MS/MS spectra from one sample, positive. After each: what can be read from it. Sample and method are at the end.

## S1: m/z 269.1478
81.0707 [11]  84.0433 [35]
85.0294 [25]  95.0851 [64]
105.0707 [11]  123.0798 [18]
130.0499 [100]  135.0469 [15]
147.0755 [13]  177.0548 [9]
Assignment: Likely formula C13H20N2O4 ([M+H]+, ion C13H21N2O4+). Confidence 0.71. Retention time: 3.0 min.
Assigned peaks: 177.0548: C10H9O3+; 147.0755: C5H11N2O3+; 130.0499: C5H8NO3+; 123.0798: C8H11O+; 105.0707: C8H9+; 95.0851: C7H11+; 81.0707: C6H9+

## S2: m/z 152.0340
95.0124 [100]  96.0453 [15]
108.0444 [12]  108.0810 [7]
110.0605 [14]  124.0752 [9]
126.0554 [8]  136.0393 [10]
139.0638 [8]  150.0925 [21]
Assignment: Best ion formula, uncertain: C7H6NO3+. The call may need more than this one scan. Confidence 0.71. Retention time: 0.6 min.
Assigned peaks: 108.0444: C6H6NO+; 96.0453: C5H6NO+; 95.0124: C5H3O2+
Chance of each structure: N-(2-furoyl)glycine, O=C(O)CNC(=O)c1ccco1 as [M+H-H2O]+ 13%; cyanomethyl furan-3-carboxylate, N#CCOC(=O)c1ccoc1 as [M+H]+ 3%; something else 84%

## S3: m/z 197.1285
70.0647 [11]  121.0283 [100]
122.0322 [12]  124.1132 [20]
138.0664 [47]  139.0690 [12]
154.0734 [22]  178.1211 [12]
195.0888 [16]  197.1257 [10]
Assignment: Composition C10H17N2O2+; not identified further. A better scan would help confirm this. Much of the strong signal is not assigned to this ion. Retention time: 1.5 min.

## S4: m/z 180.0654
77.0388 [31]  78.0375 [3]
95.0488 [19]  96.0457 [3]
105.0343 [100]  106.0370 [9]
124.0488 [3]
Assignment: Best ion formula, uncertain: C9H10NO3+. Another ion of the same compound would help confirm this. Confidence 0.65. Retention time: 1.0 min.
Assigned peaks: 105.0343: C7H5O+; 95.0488: C6H7O+; 77.0388: C6H5+

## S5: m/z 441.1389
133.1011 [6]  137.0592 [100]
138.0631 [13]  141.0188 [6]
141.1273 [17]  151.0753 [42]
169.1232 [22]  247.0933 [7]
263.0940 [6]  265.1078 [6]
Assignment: Best ion formula, uncertain: C20H25O11+. A better scan would help confirm this. Confidence 0.73. Retention time: 3.1 min.
Assigned peaks: 265.1078: C14H17O5+; 169.1232: C10H17O2+; 151.0753: C9H11O2+; 141.1273: C9H17O+; 141.0188: C6H5O4+; 137.0592: C8H9O2+; 133.1011: C10H13+

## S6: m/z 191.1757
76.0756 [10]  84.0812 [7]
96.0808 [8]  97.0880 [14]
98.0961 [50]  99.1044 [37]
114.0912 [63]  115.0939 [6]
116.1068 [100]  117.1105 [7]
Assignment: Best ion formula, uncertain: C9H23N2O2+. Another ion of the same compound would help confirm this. Confidence 0.76. Retention time: 0.2 min.
Assigned peaks: 116.1068: C6H14NO+; 114.0912: C6H12NO+; 98.0961: C6H12N+; 96.0808: C6H10N+; 84.0812: C5H10N+; 76.0756: C3H10NO+

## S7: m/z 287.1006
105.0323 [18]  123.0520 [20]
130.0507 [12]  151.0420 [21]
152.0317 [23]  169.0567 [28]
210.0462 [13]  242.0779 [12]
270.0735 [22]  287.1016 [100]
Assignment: Composition C13H16N2NaO4+; not identified further. Class: Carboxylic acids and derivatives. Confidence 1.00. Retention time: 1.1 min.
Assigned peaks: 287.1016: precursor; 270.0735: C13H13NNaO4+; 242.0779: C12H13NNaO3+; 152.0317: C5H7NNaO3+; 130.0507: C5H8NO3+; 123.0520: C4H8N2NaO+

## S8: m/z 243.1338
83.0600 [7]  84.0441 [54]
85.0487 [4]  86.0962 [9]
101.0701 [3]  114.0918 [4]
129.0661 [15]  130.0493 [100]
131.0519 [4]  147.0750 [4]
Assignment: Likely formula C11H18N2O4 ([M+H]+, ion C11H19N2O4+). Confidence 0.72. Retention time: 1.9 min.
Assigned peaks: 130.0493: C5H8NO3+; 129.0661: C5H9N2O2+; 114.0918: C6H12NO+; 86.0962: C5H12N+; 84.0441: C4H6NO+; 83.0600: C4H7N2+

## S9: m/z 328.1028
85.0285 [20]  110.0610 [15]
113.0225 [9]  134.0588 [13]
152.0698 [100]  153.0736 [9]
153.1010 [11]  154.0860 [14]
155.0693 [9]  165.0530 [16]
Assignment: Tentatively CC(=O)Nc1ccccc1OC1OC(C(=O)O)C(O)C(O)C1O or a related isomer (C14H17NO8, [M+H]+). A better scan would help confirm this. Confidence 0.51. Retention time: 2.4 min.
Assigned peaks: 155.0693: C8H11O3+; 154.0860: C8H12NO2+; 152.0698: C8H10NO2+; 113.0225: C5H5O3+; 110.0610: C6H8NO+; 85.0285: C4H5O2+
Chance of each structure for C14H17NO8 [M+H]+: CC(=O)Nc1ccccc1OC1OC(C(=O)O)C(O)C(O)C1O 51%; Acetaminophen glucuronide, CC(=O)Nc1ccc(OC2OC(C(=O)O)C(O)C(O)C2O)cc1 10%; CC(=O)Nc1ccc(OC(=O)C2OC(O)C(O)C(O)C2O)cc1 4%; something else 35%

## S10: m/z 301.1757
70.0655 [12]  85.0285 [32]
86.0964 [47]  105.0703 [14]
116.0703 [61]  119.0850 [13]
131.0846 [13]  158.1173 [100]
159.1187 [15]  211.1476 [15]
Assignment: Best ion formula, uncertain: C14H25N2O5+. Confidence 0.57. Retention time: 3.2 min.
Assigned peaks: 158.1173: C8H16NO2+; 131.0846: C10H11+; 119.0850: C9H11+; 116.0703: C5H10NO2+; 105.0703: C8H9+; 86.0964: C5H12N+; 85.0285: C4H5O2+; 70.0655: C4H8N+

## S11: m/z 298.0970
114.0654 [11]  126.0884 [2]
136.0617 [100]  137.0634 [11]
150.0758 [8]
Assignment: Likely 5'-methylthioadenosine, CSCC1OC(n2cnc3c(N)ncnc32)C(O)C1O or a close isomer (C11H15N5O3S, [M+H]+). Confidence 0.75. Retention time: 0.8 min.
Assigned peaks: 136.0617: C5H6N5+; 114.0654: C4H8N3O+
Chance of each structure for C11H15N5O3S [M+H]+: 5'-methylthioadenosine, CSCC1OC(n2cnc3c(N)ncnc32)C(O)C1O 38%; something else 62%

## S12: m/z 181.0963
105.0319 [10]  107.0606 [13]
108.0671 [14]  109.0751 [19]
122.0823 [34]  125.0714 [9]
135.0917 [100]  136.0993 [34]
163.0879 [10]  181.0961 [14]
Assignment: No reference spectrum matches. No formula scored well. Precursor loses CH2O2 to 135.0917. Fragments with one fitting formula: 135.0917 C8H11N2+, 125.0714 C6H9N2O+, 107.0606 C6H7N2+. Retention time: 2.2 min.

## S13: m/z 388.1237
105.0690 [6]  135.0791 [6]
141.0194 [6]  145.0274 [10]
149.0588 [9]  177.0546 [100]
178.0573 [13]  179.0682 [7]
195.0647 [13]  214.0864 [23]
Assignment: Best ion formula, uncertain: C16H22NO10+. Confidence 0.68. Retention time: 2.6 min.
Assigned peaks: 214.0864: C13H12NO2+; 195.0647: C10H11O4+; 177.0546: C10H9O3+; 149.0588: C9H9O2+; 145.0274: C9H5O2+; 105.0690: C8H9+

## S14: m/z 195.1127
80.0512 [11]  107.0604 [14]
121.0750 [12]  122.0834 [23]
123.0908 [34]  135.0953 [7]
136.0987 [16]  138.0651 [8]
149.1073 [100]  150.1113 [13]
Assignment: Likely formula C10H14N2O2 ([M+H]+, ion C10H15N2O2+). A better scan would help confirm this. Confidence 0.84. Retention time: 2.7 min.
Assigned peaks: 149.1073: C9H13N2+; 136.0987: C8H12N2+•; 123.0908: C7H11N2+; 122.0834: C7H10N2+•; 121.0750: C7H9N2+; 107.0604: C6H7N2+

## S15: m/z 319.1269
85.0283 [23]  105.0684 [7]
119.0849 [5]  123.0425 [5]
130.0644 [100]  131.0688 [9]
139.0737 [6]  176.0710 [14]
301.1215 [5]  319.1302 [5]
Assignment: Likely formula C14H20N2O5 ([M+Na]+, ion C14H20N2NaO5+). Another ion of the same compound would help confirm this. Confidence 0.82. Retention time: 2.7 min.
Assigned peaks: 176.0710: C10H10NO2+; 139.0737: C6H12NaO2+; 130.0644: C9H8N+; 123.0425: C5H8NaO2+; 119.0849: C9H11+; 85.0283: C4H5O2+

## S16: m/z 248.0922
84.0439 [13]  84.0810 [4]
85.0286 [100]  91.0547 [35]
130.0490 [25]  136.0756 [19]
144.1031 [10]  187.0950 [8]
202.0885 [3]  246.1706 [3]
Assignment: Likely formula C13H13NO4 ([M+H]+, ion C13H14NO4+). Confidence 0.74. Retention time: 1.6 min.
Assigned peaks: 136.0756: C8H10NO+; 130.0490: C5H8NO3+; 91.0547: C7H7+; 85.0286: C4H5O2+; 84.0439: C4H6NO+

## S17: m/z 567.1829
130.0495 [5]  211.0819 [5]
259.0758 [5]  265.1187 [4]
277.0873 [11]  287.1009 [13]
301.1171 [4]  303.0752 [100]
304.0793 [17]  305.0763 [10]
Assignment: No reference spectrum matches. Formula candidates: C25H31N2O13+ (score 0.78, explains 96%). Under C25H31N2O13+: assigned ions: 305.0763 C14H13N2O6+, 303.0752 C18H11N2O3+, 277.0873 C6H17N2O10+, 259.0758 C18H11O2+, 211.0819 C7H15O7+, 130.0495 C5H8NO3+. Retention time: 1.2 min.

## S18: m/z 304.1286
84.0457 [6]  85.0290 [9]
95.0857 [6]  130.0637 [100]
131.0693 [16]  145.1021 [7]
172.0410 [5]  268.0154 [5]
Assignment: Best ion formula, uncertain: C15H18N3O4+. A better scan would help confirm this. Retention time: 1.9 min.

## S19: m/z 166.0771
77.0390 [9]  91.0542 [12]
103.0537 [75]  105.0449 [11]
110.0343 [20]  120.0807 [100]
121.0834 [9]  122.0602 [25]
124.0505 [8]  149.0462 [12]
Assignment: Likely siloxane background ion. A better scan would help confirm this. Confidence 0.87. Retention time: 0.4 min.

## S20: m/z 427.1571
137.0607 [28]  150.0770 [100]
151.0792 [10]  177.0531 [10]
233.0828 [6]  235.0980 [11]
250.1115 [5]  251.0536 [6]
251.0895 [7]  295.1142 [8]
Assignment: Likely formula C16H22N6O8 ([M+H]+, ion C16H23N6O8+). A better scan would help confirm this. Confidence 0.80. Retention time: 2.6 min.
Assigned peaks: 295.1142: C11H15N6O4+; 251.0895: C9H11N6O3+; 235.0980: C14H11N4+; 233.0828: C14H9N4+
Chance of each structure for C16H22N6O8 [M+H]+: CC(O)C(NC(=O)N(C)c1ncnc2c1ncn2C1OC(CO)C(O)C1O)C(=O)O 39%; something else 61%

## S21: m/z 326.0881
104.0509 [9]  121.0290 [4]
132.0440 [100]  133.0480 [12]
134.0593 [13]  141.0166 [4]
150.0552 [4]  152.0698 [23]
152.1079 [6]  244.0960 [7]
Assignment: Likely formula C14H15NO8 ([M+H]+, ion C14H16NO8+). Confidence 0.89. Retention time: 0.7 min.
Assigned peaks: 152.0698: C8H10NO2+; 150.0552: C8H8NO2+; 134.0593: C8H8NO+; 132.0440: C8H6NO+
Chance of each structure for C14H15NO8 [M+H]+: O=C1Nc2ccccc2C1OC1OC(C(=O)O)C(O)C(O)C1O (in silico) 20%; Dihyroxy-1H-indole glucuronide I, O=C(O)C1OC(Oc2cc3[nH]ccc3cc2O)C(O)C(O)C1O 4%; something else 76%

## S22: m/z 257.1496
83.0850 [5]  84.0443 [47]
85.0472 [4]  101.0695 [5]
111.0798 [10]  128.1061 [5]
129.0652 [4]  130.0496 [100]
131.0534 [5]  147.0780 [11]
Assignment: Likely formula C12H20N2O4 ([M+H]+, ion C12H21N2O4+). Confidence 0.70. Retention time: 2.9 min.
Assigned peaks: 130.0496: C5H8NO3+; 128.1061: C7H14NO+; 111.0798: C7H11O+; 84.0443: C4H6NO+; 83.0850: C6H11+
Chance of each structure for C12H20N2O4 [M+H]+: N(2)-[(2E)-3-methylhex-2-enoyl]-glutamine, CCCC(C)=CC(=O)NC(CCC(N)=O)C(=O)O 17%; 5-amino-2-(hept-2-enoylamino)-5-oxopentanoic acid, CCCCC=CC(=O)NC(CCC(N)=O)C(=O)O (in silico) 6%; something else 77%

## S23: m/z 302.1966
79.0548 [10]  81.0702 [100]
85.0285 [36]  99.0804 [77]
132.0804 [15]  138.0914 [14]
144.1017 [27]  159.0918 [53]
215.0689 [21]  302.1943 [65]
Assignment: Best ion formula, uncertain: C15H28NO5+. Confidence 0.87. Retention time: 2.7 min.
Assigned peaks: 302.1943: precursor; 144.1017: C7H14NO2+; 138.0914: C8H12NO+; 132.0804: C9H10N+; 99.0804: C6H11O+; 85.0285: C4H5O2+; 81.0702: C6H9+; 79.0548: C6H7+

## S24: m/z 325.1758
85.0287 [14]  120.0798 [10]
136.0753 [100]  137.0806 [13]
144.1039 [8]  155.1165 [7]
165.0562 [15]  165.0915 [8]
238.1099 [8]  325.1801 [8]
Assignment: Best ion formula, uncertain: C16H25N2O5+. Another ion of the same compound would help confirm this. Confidence 0.58. Retention time: 2.5 min.
Assigned peaks: 165.0915: C10H13O2+; 136.0753: C8H10NO+; 120.0798: C8H10N+; 85.0287: C4H5O2+

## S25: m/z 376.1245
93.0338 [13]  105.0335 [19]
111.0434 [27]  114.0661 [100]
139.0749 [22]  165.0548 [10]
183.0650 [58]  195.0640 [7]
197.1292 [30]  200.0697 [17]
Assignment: Likely formula C15H18O10 ([M+NH4]+, ion C15H22NO10+). Confidence 0.78. Retention time: 1.2 min.
Assigned peaks: 200.0697: C12H10NO2+; 183.0650: C9H11O4+; 165.0548: C9H9O3+; 139.0749: C8H11O2+; 111.0434: C6H7O2+; 105.0335: C7H5O+; 93.0338: C6H5O+

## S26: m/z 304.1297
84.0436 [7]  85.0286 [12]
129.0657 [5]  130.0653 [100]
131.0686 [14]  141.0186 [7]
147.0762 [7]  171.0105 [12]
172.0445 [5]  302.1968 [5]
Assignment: [M+H]+ of C15H17N3O4; best candidate, uncertain: indol-3-ylacetylglutamine, NC(=O)CCC(NC(=O)Cc1c[nH]c2ccccc12)C(=O)O. Class: Carboxylic acids and derivatives. Confidence 0.50. Retention time: 2.3 min.
Assigned peaks: 147.0762: C5H11N2O3+; 141.0186: C6H5O4+; 130.0653: C9H8N+; 129.0657: C5H9N2O2+; 85.0286: C4H5O2+; 84.0436: C4H6NO+
Chance of each structure for C15H17N3O4 [M+H]+: indol-3-ylacetylglutamine, NC(=O)CCC(NC(=O)Cc1c[nH]c2ccccc12)C(=O)O 50%; something else 50%

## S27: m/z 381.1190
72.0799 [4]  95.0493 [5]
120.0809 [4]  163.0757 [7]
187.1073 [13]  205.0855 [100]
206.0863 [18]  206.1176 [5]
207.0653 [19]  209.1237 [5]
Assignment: Best ion formula, uncertain: C18H21O9+. A better scan would help confirm this. Confidence 0.85. Retention time: 2.9 min.
Assigned peaks: 207.0653: C11H11O4+; 205.0855: C12H13O3+; 163.0757: C10H11O2+; 95.0493: C6H7O+

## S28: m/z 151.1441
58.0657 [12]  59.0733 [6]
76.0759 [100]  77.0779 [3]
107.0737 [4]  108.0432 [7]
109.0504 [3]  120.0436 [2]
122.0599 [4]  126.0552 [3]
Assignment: Best ion formula, uncertain: C6H19N2O2+. The call may need more than this one scan. Confidence 0.84. Retention time: 0.3 min.
Assigned peaks: 76.0759: C3H10NO+; 58.0657: C3H8N+

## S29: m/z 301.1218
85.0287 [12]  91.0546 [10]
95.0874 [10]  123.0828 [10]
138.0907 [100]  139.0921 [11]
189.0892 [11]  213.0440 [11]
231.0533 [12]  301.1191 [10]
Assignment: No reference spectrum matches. No formula scored well. Fragments with one fitting formula: 91.0546 C7H7+, 85.0287 C4H5O2+. Retention time: 2.9 min.

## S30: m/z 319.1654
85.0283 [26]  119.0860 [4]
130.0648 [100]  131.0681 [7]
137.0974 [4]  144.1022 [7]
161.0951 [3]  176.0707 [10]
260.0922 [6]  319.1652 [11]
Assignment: [M+H]+ of C17H22N2O4; best candidate, uncertain: C[N+](C)(C)CC(CC(=O)[O-])OC(=O)Cc1c[nH]c2ccccc12. Class: Indoles and derivatives. Confidence 0.62. Retention time: 2.8 min.
Assigned peaks: 319.1652: precursor; 260.0922: C14H14NO4+; 176.0707: C10H10NO2+; 144.1022: C7H14NO2+; 130.0648: C9H8N+; 85.0283: C4H5O2+
Chance of each structure for C17H22N2O4 [M+H]+: C[N+](C)(C)CC(CC(=O)[O-])OC(=O)Cc1c[nH]c2ccccc12 62%; something else 38%

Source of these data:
Source: Homo sapiens
Acquired on: maXis
Study design: Human urine from 10 individuals was aliquoted in biological triplicates and stored under five different conditions. The study compares how storage method affects the urine metabolome.
Sample: treatment: storage in freezer for 1 month; material: urine
Title: Urine Storage Study 5.16.22
Keywords: Human, Urine, Metabolomics, Storage Study
MassIVE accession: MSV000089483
